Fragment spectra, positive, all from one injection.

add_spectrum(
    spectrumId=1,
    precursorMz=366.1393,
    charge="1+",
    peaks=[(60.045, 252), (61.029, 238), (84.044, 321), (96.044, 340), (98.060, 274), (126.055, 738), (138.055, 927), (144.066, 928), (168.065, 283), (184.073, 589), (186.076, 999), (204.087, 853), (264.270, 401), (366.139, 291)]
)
Precursor loses C6H10O5 to 204.087, C6H12O6 to 186.076. Small ions: 168.065 C8H10NO3+, 144.066 C6H10NO3+, 138.055 C7H8NO2+, 126.055 C6H8NO2+, 98.060 C5H8NO+, 96.044 C5H6NO+, 84.044 C4H6NO+, 61.029 C2H5O2+, 60.045 C2H6NO+. Eluted at 230 s.

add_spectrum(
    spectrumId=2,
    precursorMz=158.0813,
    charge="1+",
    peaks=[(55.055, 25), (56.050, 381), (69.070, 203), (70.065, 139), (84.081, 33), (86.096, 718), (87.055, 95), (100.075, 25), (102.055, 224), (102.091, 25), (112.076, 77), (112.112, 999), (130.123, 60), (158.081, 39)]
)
Ion C7H12NO3+, likely [M+H]+ of C7H11NO3; structure open. Eluted at 235 s.
Peak assignments: 56.050 = C3H6N+; 69.070 = C5H9+ loss of C2H3NO3; 70.065 = C4H8N+ loss of C3H4O3; 86.096 = C5H12N+ loss of C2O3; 102.055 = C4H8NO2+ loss of C3H4O; 112.076 = C6H10NO+ loss of CH2O2; 158.081 = C7H12NO3+ (precursor)

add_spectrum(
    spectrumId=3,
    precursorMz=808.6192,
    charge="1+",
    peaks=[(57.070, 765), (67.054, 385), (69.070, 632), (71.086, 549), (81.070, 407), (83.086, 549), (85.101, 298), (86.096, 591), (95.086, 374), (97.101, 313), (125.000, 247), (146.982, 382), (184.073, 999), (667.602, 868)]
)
Ion formula probably C47H87NO7P+. This spectrum alone may not be enough to confirm it. Eluted at 264 s.
Peak assignments: 57.070 = C4H9+; 67.054 = C5H7+; 69.070 = C5H9+; 71.086 = C5H11+; 81.070 = C6H9+; 83.086 = C6H11+; 85.101 = C6H13+; 86.096 = C5H12N+; 95.086 = C7H11+; 97.101 = C7H13+; 125.000 = C2H6O4P+; 184.073 = C5H15NO4P+; 667.602 = C45H79O3+

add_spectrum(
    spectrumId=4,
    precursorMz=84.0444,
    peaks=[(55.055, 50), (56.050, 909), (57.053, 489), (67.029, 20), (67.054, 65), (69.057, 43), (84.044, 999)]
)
Ion formula probably C4H6NO+. Possibly formed in the source. Eluted at 268 s.
Peak assignments: 56.050 = C3H6N+ loss of CO; 84.044 = C4H6NO+ (precursor)

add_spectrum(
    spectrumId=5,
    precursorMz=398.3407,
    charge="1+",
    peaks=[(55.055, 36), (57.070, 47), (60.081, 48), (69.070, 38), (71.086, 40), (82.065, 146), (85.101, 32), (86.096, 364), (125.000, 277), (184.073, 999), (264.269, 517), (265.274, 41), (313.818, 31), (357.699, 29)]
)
Small ions: 86.096 C5H12N+, 82.065 C5H8N+. Eluted at 279 s.

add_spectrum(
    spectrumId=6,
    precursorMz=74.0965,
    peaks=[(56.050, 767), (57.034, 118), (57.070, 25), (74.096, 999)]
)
Ion formula probably C4H12N+. Eluted at 286 s.

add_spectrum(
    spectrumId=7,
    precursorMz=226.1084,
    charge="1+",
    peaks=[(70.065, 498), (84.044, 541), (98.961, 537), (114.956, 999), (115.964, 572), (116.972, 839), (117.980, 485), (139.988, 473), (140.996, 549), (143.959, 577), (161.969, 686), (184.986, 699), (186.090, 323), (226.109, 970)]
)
Small ions: 84.044 C4H6NO+, 70.065 C4H8N+. Eluted at 318 s.

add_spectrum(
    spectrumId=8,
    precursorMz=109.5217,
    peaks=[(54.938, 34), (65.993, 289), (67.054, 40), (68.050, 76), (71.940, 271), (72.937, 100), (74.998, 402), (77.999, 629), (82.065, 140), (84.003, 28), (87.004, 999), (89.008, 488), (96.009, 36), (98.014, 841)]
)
Unknown. Eluted at 346 s.

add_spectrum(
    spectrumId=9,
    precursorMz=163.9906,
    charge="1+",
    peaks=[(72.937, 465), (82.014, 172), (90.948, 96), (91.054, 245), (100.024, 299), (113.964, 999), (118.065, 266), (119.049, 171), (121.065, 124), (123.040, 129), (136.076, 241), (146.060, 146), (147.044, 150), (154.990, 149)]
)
Reads as iron adduct ion (FeC5H6N3+). Eluted at 354 s.

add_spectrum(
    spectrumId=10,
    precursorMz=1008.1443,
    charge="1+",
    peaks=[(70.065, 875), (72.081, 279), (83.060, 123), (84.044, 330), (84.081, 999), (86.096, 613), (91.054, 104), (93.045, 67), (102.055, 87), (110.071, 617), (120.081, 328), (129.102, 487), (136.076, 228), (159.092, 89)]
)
Small ions: 159.092 C10H11N2+, 136.076 C8H10NO+, 129.102 C6H13N2O+, 120.081 C8H10N+, 110.071 C5H8N3+, 102.055 C4H8NO2+, 93.045 C5H5N2+, 91.054 C7H7+, 86.096 C5H12N+, 84.081 C5H10N+, 84.044 C4H6NO+, 83.060 C4H7N2+, 72.081 C4H10N+, 70.065 C4H8N+. Eluted at 368 s.

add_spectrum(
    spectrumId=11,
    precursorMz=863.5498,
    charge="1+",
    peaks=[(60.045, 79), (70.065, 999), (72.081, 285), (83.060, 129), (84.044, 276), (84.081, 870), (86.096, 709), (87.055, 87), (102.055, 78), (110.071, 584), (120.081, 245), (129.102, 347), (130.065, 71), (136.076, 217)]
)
Small ions: 136.076 C8H10NO+, 129.102 C6H13N2O+, 120.081 C8H10N+, 110.071 C5H8N3+, 102.055 C4H8NO2+, 87.055 C3H7N2O+, 86.096 C5H12N+, 84.081 C5H10N+, 84.044 C4H6NO+, 83.060 C4H7N2+, 72.081 C4H10N+, 70.065 C4H8N+, 60.045 C2H6NO+. Eluted at 369 s.

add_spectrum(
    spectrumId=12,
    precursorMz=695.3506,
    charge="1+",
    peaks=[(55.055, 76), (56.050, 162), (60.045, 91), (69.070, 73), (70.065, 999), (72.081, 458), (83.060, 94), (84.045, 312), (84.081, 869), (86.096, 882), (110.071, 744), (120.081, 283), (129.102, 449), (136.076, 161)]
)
Small ions: 136.076 C8H10NO+, 129.102 C6H13N2O+, 120.081 C8H10N+, 110.071 C5H8N3+, 86.096 C5H12N+, 84.081 C5H10N+, 84.045 C4H6NO+, 83.060 C4H7N2+, 72.081 C4H10N+, 70.065 C4H8N+, 69.070 C5H9+, 60.045 C2H6NO+, 56.050 C3H6N+, 55.055 C4H7+. Eluted at 369 s.

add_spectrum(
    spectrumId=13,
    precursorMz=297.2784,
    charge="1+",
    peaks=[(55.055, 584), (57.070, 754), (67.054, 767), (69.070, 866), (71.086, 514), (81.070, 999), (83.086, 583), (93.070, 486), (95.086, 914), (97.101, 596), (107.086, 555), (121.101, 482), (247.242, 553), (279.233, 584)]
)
A weak lead: FA 18:1 methyl ester, C19H36O2, [M+H]+. Eluted at 408 s.
Peak assignments: 55.055 = C4H7+; 57.070 = C4H9+; 67.054 = C5H7+; 69.070 = C5H9+; 71.086 = C5H11+; 81.070 = C6H9+; 83.086 = C6H11+; 93.070 = C7H9+; 95.086 = C7H11+; 97.101 = C7H13+; 107.086 = C8H11+; 121.101 = C9H13+; 247.242 = C18H31+ loss of CH6O2

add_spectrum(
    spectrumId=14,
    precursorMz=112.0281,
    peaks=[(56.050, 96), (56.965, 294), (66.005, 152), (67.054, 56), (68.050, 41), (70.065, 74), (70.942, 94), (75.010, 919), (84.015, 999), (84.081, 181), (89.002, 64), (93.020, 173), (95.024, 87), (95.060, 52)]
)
Small ions: 95.024 C4H3N2O+. Eluted at 422 s.

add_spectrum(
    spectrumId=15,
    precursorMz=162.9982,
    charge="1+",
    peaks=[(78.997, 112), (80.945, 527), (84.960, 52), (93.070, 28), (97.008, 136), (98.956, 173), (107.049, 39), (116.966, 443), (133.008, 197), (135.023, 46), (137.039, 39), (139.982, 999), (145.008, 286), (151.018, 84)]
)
Likely inorganic or metal-containing ion. This scan alone may not settle the call. Eluted at 450 s.

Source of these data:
Mass spectrometer: Q Exactive
Sample: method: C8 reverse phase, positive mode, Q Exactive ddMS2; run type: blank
Project: Mice GIMap Small-Intestine Positive
